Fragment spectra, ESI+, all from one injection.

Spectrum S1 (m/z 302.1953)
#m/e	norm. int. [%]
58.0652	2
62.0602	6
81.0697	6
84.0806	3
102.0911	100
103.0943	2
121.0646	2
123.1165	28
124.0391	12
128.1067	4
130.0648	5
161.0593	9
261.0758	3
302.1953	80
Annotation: Tentatively CC1(C)CC(OC(=O)CCC(=O)O)CC(C)(C)N1CCO (C15H27NO5, [M+H]+). Confidence 0.63. Eluted at 48 s.
Candidates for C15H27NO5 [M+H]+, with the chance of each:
CC1(C)CC(OC(=O)CCC(=O)O)CC(C)(C)N1CCO, p=0.63
CC1(C)CC(O)CC(C)(C)N1CCOC(=O)CCC(=O)O, p=0.05
CCON1C(C)(C)CC(OC(=O)CCC(=O)O)CC1(C)C, p=0.04
CC(O)N1C(C)(C)CC(OC(=O)CCC(=O)O)CC1(C)C, p=0.03
none of these, p=0.25
Fragment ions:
62.0602 C2H8NO+
81.0697 C6H9+
102.0911 C5H12NO+
123.1165 C9H15+
124.0391 C6H6NO2+
130.0648 C9H8N+
161.0593 C10H9O2+
302.1953 C15H28NO5+ precursor

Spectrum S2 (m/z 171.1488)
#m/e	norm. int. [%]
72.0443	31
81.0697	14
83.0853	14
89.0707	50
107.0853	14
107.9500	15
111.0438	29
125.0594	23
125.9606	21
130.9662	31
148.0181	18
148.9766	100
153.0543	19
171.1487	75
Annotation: Tentative composition C9H19N2O+. Much of the strong signal is not assigned to this ion. Eluted at 50 s.

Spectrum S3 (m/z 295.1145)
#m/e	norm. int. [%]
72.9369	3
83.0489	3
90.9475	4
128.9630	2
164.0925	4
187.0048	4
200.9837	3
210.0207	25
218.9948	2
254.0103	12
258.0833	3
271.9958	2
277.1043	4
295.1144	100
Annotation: Tentative composition C11H15N6O4+. This spectrum alone may not be enough to confirm it. Eluted at 50 s.

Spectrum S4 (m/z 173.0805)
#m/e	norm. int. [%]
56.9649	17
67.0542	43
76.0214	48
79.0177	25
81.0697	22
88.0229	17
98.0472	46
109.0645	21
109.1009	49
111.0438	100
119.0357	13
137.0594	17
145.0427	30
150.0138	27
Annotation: Ion formula C8H13O4+; adduct and structure open. Eluted at 51 s.

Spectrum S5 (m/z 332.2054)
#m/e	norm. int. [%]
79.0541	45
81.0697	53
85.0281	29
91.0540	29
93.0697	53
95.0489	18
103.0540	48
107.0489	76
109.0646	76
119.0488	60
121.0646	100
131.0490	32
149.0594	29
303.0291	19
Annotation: Likely formula C16H26O6 ([M+NH4]+, ion C16H30NO6+). Confidence 0.78. Eluted at 51 s.
Fragment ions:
79.0541 C6H7+
81.0697 C6H9+
85.0281 C4H5O2+
91.0540 C7H7+
93.0697 C7H9+
95.0489 C6H7O+
103.0540 C8H7+
107.0489 C7H7O+
109.0646 C7H9O+
119.0488 C8H7O+
121.0646 C8H9O+
131.0490 C9H7O+
149.0594 C9H9O2+

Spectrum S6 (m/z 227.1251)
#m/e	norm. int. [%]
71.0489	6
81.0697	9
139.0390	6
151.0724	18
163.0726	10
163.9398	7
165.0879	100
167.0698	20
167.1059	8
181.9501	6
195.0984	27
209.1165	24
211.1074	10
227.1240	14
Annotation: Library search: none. Candidate ion formulas, none certain: C10H20NaO4+, score 0.14. Precursor loses CH4O to 195.0984. Fragments with one fitting formula: 71.0489 C4H7O+. Eluted at 54 s.

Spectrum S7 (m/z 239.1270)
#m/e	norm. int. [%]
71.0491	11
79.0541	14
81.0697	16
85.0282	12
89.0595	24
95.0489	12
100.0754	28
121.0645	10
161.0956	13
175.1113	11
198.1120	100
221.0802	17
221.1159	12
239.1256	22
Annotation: Likely formula C13H18O4 ([M+H]+, ion C13H19O4+). Confidence 0.79. Eluted at 54 s.
Fragment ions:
71.0491 C4H7O+
79.0541 C6H7+
81.0697 C6H9+
85.0282 C4H5O2+
89.0595 C4H9O2+
95.0489 C6H7O+
121.0645 C8H9O+
161.0956 C11H13O+
175.1113 C12H15O+
221.1159 C13H17O3+
239.1256 C13H19O4+ precursor

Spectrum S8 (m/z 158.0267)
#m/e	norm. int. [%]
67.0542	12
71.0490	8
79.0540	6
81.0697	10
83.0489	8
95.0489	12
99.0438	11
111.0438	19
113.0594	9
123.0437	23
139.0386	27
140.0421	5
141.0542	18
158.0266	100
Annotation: Tentative composition C6H8NO2S+. This spectrum alone may not be enough to confirm it. Eluted at 55 s.

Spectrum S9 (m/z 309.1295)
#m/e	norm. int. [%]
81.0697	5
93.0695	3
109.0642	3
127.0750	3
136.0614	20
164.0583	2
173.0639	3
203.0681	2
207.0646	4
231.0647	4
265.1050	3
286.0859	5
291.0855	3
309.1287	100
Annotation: Tentative composition C14H22NaO6+. Another ion of the same compound would help confirm this. Eluted at 55 s.

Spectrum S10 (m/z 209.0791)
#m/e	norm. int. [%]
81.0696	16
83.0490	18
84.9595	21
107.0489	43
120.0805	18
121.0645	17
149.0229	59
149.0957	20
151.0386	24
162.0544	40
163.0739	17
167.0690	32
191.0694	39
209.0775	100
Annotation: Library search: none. Candidate ion formulas, none certain: C6H14ClN4O2+, score 0.11. Precursor loses H2O to 191.0694, C2H2O to 167.0690, CH2O2 to 163.0739. Fragments with one fitting formula: 149.0957 C10H13O+, 121.0645 C8H9O+, 107.0489 C7H7O+, 83.0490 C5H7O+, 81.0696 C6H9+. Eluted at 56 s.

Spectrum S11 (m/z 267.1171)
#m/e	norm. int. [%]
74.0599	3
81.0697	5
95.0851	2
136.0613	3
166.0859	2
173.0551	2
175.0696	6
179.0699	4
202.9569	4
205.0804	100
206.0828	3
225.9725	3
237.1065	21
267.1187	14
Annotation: Likely formula C8H16N6O3 ([M+Na]+, ion C8H16N6NaO3+). Confidence 0.76. Eluted at 58 s.
Candidates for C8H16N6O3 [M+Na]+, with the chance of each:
COCN(COC)c1nc(N)nc(NCO)n1, p=0.47
COCNc1nc(NCO)nc(NCOC)n1, p=0.10
COCNc1nc(N)nc(N(CO)COC)n1, p=0.05
none of these, p=0.38
Fragment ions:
205.0804 C6H10N6NaO+
237.1065 C7H14N6NaO2+
267.1187 C8H16N6NaO3+ precursor

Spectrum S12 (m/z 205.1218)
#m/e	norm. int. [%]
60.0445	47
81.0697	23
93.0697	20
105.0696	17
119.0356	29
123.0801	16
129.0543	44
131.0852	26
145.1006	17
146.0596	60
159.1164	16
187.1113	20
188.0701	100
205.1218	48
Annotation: Ion formula C13H17O2+; adduct and structure open. Eluted at 60 s.

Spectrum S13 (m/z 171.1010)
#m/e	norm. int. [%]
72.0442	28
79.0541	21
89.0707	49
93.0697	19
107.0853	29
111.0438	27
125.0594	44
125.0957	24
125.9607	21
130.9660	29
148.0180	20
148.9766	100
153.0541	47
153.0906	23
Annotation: Likely formula C9H14O3 ([M+H]+, ion C9H15O3+). Eluted at 60 s.

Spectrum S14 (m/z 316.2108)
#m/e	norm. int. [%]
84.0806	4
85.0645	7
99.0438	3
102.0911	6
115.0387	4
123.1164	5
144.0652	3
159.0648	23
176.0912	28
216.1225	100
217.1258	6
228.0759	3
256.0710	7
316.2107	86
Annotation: Tentatively COC(=O)CCC(=O)OCCN1C(C)(C)CC(O)CC1(C)C (C16H29NO5, [M+H]+). Confidence 0.65. Eluted at 60 s.
Candidates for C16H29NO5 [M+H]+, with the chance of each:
COC(=O)CCC(=O)OCCN1C(C)(C)CC(O)CC1(C)C, p=0.65
C=C(CC(=O)OC)OOCCN1C(C)(C)CC(O)CC1(C)C, p=0.06
COC(=O)CCC(=O)OCCN1C(C)(C)CCC(O)C1(C)C, p=0.03
none of these, p=0.26
Fragment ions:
84.0806 C5H10N+
85.0645 C5H9O+
102.0911 C5H12NO+
115.0387 C5H7O3+
123.1164 C9H15+
159.0648 C7H11O4+
176.0912 C7H14NO4+
216.1225 C10H18NO4+
316.2107 C16H30NO5+ precursor

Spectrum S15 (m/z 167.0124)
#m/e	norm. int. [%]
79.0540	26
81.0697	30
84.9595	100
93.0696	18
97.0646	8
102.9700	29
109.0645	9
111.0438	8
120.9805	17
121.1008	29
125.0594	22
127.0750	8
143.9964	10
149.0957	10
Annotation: Reads as calcium adduct ion (CaC5H7N2O2+). This scan alone may not settle the call. Confidence 0.87. Eluted at 60 s.

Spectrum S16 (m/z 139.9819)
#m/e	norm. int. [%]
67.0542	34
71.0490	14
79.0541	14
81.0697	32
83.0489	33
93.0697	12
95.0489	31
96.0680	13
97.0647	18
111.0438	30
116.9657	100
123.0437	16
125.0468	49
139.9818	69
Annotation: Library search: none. No formula scored well. Eluted at 61 s.

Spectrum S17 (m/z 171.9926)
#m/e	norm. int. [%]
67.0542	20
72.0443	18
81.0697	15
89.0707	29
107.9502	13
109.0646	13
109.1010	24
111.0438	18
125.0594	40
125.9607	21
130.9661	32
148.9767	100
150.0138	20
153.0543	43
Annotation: Reads as iron adduct ion (FeC4H8N2O2+). This scan alone may not settle the call. Confidence 0.69. Eluted at 62 s.

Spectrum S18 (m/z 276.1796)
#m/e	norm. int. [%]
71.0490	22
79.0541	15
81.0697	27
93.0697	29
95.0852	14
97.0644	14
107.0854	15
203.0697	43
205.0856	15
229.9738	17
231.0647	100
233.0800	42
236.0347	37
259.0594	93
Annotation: Tentative composition C13H26NO5+. This spectrum alone may not be enough to confirm it. Much of the strong signal is not assigned to this ion. Eluted at 63 s.

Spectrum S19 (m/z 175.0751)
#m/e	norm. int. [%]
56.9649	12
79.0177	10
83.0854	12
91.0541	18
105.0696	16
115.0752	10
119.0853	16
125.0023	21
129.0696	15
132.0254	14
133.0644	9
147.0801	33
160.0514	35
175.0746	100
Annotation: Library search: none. No formula scored well. Precursor loses CO to 147.0801, C2H2O to 133.0644, CH2O2 to 129.0696. Fragments with one fitting formula: 129.0696 C10H9+, 119.0853 C9H11+, 105.0696 C8H9+, 91.0541 C7H7+, 79.0177 C5H3O+. Possible markers: 91.0541 (benzyl or tropylium). Eluted at 63 s.

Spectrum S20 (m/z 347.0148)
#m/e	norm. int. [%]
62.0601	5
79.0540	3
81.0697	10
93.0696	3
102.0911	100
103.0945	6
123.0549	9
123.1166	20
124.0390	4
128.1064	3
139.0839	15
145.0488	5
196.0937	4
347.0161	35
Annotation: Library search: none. Candidate ion formulas, none certain: C13H17BrClN2O2+, score 0.09. Fragments with one fitting formula: 123.1166 C9H15+, 123.0549 C6H7N2O+, 102.0911 C5H12NO+, 81.0697 C6H9+, 62.0601 C2H8NO+. Eluted at 63 s.

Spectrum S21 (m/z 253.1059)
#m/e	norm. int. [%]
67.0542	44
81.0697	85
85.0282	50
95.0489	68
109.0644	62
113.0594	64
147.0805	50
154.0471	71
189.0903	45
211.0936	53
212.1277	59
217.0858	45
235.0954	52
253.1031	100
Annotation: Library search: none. No formula scored well. Precursor loses H2O to 235.0954, 2 H2O to 217.0858, CH2O2 + H2O to 189.0903. Fragments with one fitting formula: 113.0594 C6H9O2+, 109.0644 C7H9O+, 95.0489 C6H7O+, 85.0282 C4H5O2+, 81.0697 C6H9+, 67.0542 C5H7+. Eluted at 64 s.

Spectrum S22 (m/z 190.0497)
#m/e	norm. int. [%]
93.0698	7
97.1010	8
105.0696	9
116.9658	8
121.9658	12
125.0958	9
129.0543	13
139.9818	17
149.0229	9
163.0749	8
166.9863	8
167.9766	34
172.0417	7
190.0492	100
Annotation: Tentative composition C10H8NO3+. This scan alone may not settle the call. Eluted at 64 s.

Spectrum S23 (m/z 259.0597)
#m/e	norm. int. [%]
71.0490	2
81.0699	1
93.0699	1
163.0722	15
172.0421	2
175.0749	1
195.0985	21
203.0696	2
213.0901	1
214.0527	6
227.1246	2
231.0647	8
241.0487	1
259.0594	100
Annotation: Ion formula C14H11O5+; adduct and structure open. This scan alone may not settle the call. Eluted at 64 s.

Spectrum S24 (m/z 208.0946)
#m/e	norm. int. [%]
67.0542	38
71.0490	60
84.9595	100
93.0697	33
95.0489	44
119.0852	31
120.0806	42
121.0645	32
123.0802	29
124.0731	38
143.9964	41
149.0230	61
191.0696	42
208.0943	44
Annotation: Tentative composition C9H15NNaO3+. Another ion of the same compound would help confirm this. Confidence 0.69. Eluted at 64 s.
Fragment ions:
67.0542 C5H7+
71.0490 C4H7O+
93.0697 C7H9+
95.0489 C6H7O+
119.0852 C9H11+
120.0806 C8H10N+
121.0645 C8H9O+
123.0802 C8H11O+
124.0731 C5H11NNaO+
208.0943 C9H15NNaO3+ precursor

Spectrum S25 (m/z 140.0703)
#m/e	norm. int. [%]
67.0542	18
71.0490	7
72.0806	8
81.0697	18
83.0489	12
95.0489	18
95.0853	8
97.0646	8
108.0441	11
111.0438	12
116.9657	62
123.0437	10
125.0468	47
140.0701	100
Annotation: Likely formula C7H9NO2 ([M+H]+, ion C7H10NO2+). Confidence 0.95. Eluted at 66 s.
Fragment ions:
67.0542 C5H7+
71.0490 C4H7O+
81.0697 C6H9+
83.0489 C5H7O+
95.0489 C6H7O+
97.0646 C6H9O+
108.0441 C6H6NO+
111.0438 C6H7O2+
123.0437 C7H7O2+
125.0468 C6H7NO2+•
140.0701 C7H10NO2+ precursor

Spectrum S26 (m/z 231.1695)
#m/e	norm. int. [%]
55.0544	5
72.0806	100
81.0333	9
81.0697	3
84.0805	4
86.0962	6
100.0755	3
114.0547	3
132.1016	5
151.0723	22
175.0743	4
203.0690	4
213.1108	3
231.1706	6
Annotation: Likely formula C11H22N2O3 ([M+H]+, ion C11H23N2O3+). Class: Carboxylic acids and derivatives. Confidence 0.94. Eluted at 67 s.
Candidates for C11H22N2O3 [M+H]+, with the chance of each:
Valylleucine, CC(C)CC(NC(=O)C(N)C(C)C)C(=O)O, p=0.14
ValylIsoleucine, CCC(C)C(NC(=O)C(N)C(C)C)C(=O)O, p=0.06
none of these, p=0.80
Fragment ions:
55.0544 C4H7+
72.0806 C4H10N+
81.0333 C5H5O+
86.0962 C5H12N+
132.1016 C6H14NO2+
231.1706 C11H23N2O3+ precursor

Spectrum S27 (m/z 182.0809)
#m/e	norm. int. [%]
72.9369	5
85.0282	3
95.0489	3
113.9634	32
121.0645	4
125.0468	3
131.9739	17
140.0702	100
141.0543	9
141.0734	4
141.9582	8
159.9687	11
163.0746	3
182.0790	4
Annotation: Likely formula C9H11NO3 ([M+H]+, ion C9H12NO3+). Confidence 0.89. Eluted at 68 s.
Fragment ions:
140.0702 C7H10NO2+
141.0543 C7H9O3+
182.0790 C9H12NO3+ precursor

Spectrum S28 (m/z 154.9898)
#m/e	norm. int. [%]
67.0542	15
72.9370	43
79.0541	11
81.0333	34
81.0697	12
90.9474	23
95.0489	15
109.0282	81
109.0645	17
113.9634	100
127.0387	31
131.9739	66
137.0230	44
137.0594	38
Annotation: Reads as iron adduct ion (FeC4H7N2O+). Confidence 0.93. Eluted at 69 s.

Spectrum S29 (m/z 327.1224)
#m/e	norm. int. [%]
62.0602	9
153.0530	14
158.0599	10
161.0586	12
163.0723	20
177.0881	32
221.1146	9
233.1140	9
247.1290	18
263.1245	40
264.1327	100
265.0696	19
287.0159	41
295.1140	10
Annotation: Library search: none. No formula scored well. Fragments with one fitting formula: 62.0602 C2H8NO+. Eluted at 70 s.

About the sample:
Organism: Alternaria
Acquired on: Q Exactive
Sample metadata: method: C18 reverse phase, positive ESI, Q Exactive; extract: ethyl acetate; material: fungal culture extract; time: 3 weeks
Title: Chemical and Genetic Fungal Diversity
MassIVE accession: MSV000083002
